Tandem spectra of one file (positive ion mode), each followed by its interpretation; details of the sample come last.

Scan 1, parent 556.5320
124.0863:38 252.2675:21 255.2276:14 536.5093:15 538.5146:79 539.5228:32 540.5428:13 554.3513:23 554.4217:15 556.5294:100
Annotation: Ion formula probably C34H70NO4+. tR 557 s.

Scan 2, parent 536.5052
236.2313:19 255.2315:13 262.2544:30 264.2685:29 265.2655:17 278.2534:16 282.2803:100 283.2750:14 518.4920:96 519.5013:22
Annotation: Composition C34H66NO3+; not identified further. tR 564 s.

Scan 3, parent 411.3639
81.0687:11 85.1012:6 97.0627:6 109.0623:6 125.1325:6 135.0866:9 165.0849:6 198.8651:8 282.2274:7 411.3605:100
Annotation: Ion formula probably C29H47O+. A better scan would help confirm this. tR 565 s.

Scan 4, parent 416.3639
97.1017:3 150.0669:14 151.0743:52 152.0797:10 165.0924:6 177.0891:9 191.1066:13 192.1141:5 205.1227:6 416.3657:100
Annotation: Formula candidates: C26H46N3O+ 0.09. tR 565 s.

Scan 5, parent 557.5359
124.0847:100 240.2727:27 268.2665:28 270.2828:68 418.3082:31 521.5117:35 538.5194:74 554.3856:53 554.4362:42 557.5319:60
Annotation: Neutral losses: 2 H2O to 521.5117. tR 559 s.

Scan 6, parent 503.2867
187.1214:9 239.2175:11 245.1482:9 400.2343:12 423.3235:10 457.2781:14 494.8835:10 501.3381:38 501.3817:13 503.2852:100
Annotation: Neutral losses: CH2O2 to 457.2781. tR 560 s.

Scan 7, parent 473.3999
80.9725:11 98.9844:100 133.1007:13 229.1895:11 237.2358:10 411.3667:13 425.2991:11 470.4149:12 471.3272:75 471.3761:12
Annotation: Low-mass fragments fit 133.1007 C10H13+. tR 558 s.

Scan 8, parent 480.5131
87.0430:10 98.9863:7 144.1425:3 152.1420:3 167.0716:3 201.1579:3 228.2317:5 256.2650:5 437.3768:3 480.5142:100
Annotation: Ion formula probably C32H66NO+. A better scan would help confirm this. tR 565 s.

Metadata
Species: Homo sapiens
Acquired on: maXis
Preparation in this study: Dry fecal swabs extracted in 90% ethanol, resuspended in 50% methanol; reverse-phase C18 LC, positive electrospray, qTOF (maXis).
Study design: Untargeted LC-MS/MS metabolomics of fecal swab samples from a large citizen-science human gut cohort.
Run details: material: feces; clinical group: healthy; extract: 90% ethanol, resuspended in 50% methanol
Data set: AmericanGut3K dataset
Tags: Fecal
